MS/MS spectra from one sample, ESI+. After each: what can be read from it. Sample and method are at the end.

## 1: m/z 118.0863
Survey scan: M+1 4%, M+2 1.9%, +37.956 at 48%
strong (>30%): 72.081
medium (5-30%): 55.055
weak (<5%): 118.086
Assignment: Composition C5H12NO2+; not identified further. Likely class: Carboxylic acids and derivatives. Confidence 1.00. Observed at 13.2 min. Collision energy 40.
Annotated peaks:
- 118.086 C5H12NO2+ (precursor)
- 72.081 C4H10N+ (loss of CH2O2)
- 55.055 C4H7+ (loss of CH5NO2)

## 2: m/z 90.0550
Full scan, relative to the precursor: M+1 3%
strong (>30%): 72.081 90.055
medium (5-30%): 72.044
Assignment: Composition C3H8NO2+; not identified further. Observed at 13.0 min. Collision energy 40.

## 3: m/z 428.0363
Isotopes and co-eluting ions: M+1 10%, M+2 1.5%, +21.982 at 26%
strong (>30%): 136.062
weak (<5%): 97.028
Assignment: Likely Adenosine 5'-diphosphate, Nc1ncnc2c1ncn2C1OC(COP(=O)(O)OP(=O)(O)O)C(O)C1O (C10H15N5O10P2, [M+H]+). Confidence 0.77. Observed at 13.2 min. Collision energy 40.
Chance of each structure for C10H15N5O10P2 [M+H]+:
- Adenosine 5'-diphosphate, Nc1ncnc2c1ncn2C1OC(COP(=O)(O)OP(=O)(O)O)C(O)C1O (77%)
- Adenosine 3',5'-diphosphate, Nc1ncnc2c1ncn2C1OC(COP(=O)(O)O)C(OP(=O)(O)O)C1O (5%)
- none of these (18%)
Annotated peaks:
- 136.062 C5H6N5+ protonated adenine
- 97.028 C5H5O2+

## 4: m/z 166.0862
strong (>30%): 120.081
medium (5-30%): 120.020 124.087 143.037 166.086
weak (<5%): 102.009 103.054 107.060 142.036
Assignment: Tentatively Phenylalanine, NC(Cc1ccccc1)C(=O)O (C9H11NO2, [M+H]+). Confidence 0.59. The spectrum may be mixed. Observed at 12.8 min. Collision energy 40.
Chance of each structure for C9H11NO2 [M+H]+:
- Phenylalanine, NC(Cc1ccccc1)C(=O)O (59%)
- none of these (41%)
Annotated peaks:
- 166.086 C9H12NO2+ (precursor)
- 120.081 C8H10N+ (loss of CH2O2)

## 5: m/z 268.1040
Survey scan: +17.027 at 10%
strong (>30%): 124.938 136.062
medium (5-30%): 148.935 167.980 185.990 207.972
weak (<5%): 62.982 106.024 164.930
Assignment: Composition C10H14N5O4+; not identified further. A better scan would help confirm this. Confidence 0.96. Observed at 13.1 min. Collision energy 40.
Chance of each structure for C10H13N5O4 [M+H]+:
- Adenosine, Nc1ncnc2c1ncn2C1OC(CO)C(O)C1O (31%)
- 2-(hydroxymethyl)-5-(2-imino-1H-purin-9-yl)oxolane-3,4-diol, N=c1nc2c(c[nH]1)ncn2C1OC(CO)C(O)C1O (4%)
- none of these (65%)
Annotated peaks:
- 136.062 C5H6N5+

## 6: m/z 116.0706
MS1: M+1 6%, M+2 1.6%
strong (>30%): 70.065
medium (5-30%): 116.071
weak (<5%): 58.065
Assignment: Tentatively Proline, O=C(O)C1CCCN1 (C5H9NO2, [M+H]+). Likely class: Carboxylic acids and derivatives. Confidence 0.52. Observed at 12.7 min. Collision energy 40.
Chance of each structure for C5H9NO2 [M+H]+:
- Proline, O=C(O)C1CCCN1 (52%)
- none of these (48%)
Annotated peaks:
- 116.071 C5H10NO2+ (precursor)
- 70.065 C4H8N+ (loss of CH2O2)
- 58.065 C3H8N+ (loss of C2H2O2)

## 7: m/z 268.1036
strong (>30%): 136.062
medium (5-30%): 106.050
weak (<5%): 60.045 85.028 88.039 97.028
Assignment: Likely Adenosine, Nc1ncnc2c1ncn2C1OC(CO)C(O)C1O (C10H13N5O4, [M+H]+). Confidence 0.80. Observed at 12.7 min. Collision energy 40.
Chance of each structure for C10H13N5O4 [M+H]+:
- Adenosine, Nc1ncnc2c1ncn2C1OC(CO)C(O)C1O (80%)
- none of these (20%)
Annotated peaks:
- 136.062 C5H6N5+ protonated adenine
- 106.050 C3H8NO3+

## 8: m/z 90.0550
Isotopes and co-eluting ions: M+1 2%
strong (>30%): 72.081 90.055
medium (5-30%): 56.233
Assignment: Composition C3H8NO2+; not identified further. A better scan would help confirm this. Some main peaks are unassigned, so the spectrum may be mixed. Observed at 12.8 min. Collision energy 40.

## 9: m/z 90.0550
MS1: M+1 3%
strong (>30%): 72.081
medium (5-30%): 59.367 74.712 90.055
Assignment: Composition C3H8NO2+; not identified further. A better scan would help confirm this. Some main peaks are unassigned, so the spectrum may be mixed. Observed at 13.2 min. Collision energy 40.

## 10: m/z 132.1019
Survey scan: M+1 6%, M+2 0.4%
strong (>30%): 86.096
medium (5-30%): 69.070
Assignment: [M+H]+ of C6H13NO2; a weak lead is Isoleucine, CCC(C)C(N)C(=O)O or something close to it. Confidence 0.53. Observed at 13.2 min. Collision energy 40.
Chance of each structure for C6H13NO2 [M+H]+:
- Isoleucine, CCC(C)C(N)C(=O)O (26%)
- Leucine, CC(C)CC(N)C(=O)O (9%)
- Norleucine, CCCCC(N)C(=O)O (3%)
- none of these (62%)
Annotated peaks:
- 86.096 C5H12N+ (loss of CH2O2)
- 69.070 C5H9+ (loss of CH5NO2)

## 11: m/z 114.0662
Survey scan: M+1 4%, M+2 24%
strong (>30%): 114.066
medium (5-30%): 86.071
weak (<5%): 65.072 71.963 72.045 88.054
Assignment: C4H8N3O+; most likely C4H7N3O as [M+H]+. No structure assigned. Confidence 0.87. Observed at 13.0 min. Collision energy 40.
Chance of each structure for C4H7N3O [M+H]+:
- Creatinine, Cn1cc(O)nc1N (24%)
- none of these (76%)
Annotated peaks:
- 114.066 C4H8N3O+ (precursor)
- 86.071 C3H8N3+ (loss of CO)
- 72.045 C3H6NO+ (loss of CH2N2)

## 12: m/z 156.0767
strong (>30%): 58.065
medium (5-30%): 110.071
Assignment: Tentatively histidine, NC(Cc1c[nH]cn1)C(=O)O (C6H9N3O2, [M+H]+). Confidence 0.51. The spectrum may be mixed. Observed at 12.8 min. Collision energy 40.
Chance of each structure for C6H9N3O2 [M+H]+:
- histidine, NC(Cc1c[nH]cn1)C(=O)O (51%)
- none of these (49%)
Annotated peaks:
- 110.071 C5H8N3+ (loss of CH2O2)
- 58.065 C3H8N+ (loss of C3H2N2O2)

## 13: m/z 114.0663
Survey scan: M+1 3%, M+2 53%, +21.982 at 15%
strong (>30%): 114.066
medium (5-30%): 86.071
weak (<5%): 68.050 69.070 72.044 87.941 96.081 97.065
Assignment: [M+H]+ of C4H7N3O; a weak lead is Creatinine, CN1CC(=O)NC1=N or something close to it. Likely class: Carboxylic acids and derivatives. Confidence 0.52. Observed at 12.6 min. Collision energy 40.
Chance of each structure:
- Creatinine, CN1CC(=O)NC1=N as [M+H]+ (26%)
- Creatine, CN(CC(=O)O)C(=N)N as [M+H-H2O]+ (7%)
- none of these (67%)
Annotated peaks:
- 114.066 C4H8N3O+ (precursor)
- 86.071 C3H8N3+ (loss of CO)
- 72.044 C3H6NO+ (loss of CH2N2)

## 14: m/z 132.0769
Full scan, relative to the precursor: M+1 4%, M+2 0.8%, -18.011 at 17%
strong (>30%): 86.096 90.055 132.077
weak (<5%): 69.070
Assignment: Tentatively Creatine, CN(CC(=O)O)C(=N)N (C4H9N3O2, [M+H]+). Confidence 0.59. Observed at 12.7 min. Collision energy 40.
Chance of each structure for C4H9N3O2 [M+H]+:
- Creatine, CN(CC(=O)O)C(=N)N (59%)
- none of these (41%)
Annotated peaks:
- 132.077 C4H10N3O2+ (precursor)
- 90.055 C3H8NO2+ (loss of CH2N2)

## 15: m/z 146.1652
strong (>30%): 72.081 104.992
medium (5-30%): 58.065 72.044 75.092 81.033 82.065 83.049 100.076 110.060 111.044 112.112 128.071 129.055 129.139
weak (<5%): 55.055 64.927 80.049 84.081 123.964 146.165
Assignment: Composition C7H20N3+; not identified further. A better scan would help confirm this. Some main peaks are unassigned, so the spectrum may be mixed. The spectrum may be mixed. Observed at 12.8 min. Collision energy 40.

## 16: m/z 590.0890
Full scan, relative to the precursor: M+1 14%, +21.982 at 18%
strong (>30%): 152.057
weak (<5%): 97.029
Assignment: [M+H]+ of C16H25N5O15P2; probably GDP-L-fucose, CC1OC(OP(=O)(O)OP(=O)(O)OCC2OC(n3cnc4c(=O)[nH]c(N)nc43)C(O)C2O)C(O)C(O)C1O or a near isomer. Confidence 0.83. Observed at 13.2 min. Collision energy 40.
Chance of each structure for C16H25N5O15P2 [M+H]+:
- GDP-L-fucose, CC1OC(OP(=O)(O)OP(=O)(O)OCC2OC(n3cnc4c(=O)[nH]c(N)nc43)C(O)C2O)C(O)C(O)C1O (41%)
- CC1OC(OP(=O)(OCC2OC(n3cnc4c(=O)[nH]c(N)nc43)C(O)C2O)OP(=O)(O)O)C(O)C(O)C1O (4%)
- Nc1nc2c(ncn2C2OC(COP(=O)(O)OP(=O)(O)OC3OC(CO)CC(O)C3O)C(O)C2O)c(=O)[nH]1 (4%)
- CC1(P(=O)(OCC2OC(n3cnc4c(=O)[nH]c(N)nc43)C(O)C2O)OP(=O)(O)O)OC(O)C(O)C(O)C1O (4%)
- none of these (47%)
Annotated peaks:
- 152.057 C5H6N5O+
- 97.029 C5H5O2+

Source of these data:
Source: Mus musculus
Acquired on: Thermo Q Exactive Plus Orbitrap
Sample metadata: treatment: untreated; genotype: ApoE knockout; material: bone marrow-derived macrophages; chromatography: HILIC; XBridge Amide (100 x 4.6mm, 3.5um)
Data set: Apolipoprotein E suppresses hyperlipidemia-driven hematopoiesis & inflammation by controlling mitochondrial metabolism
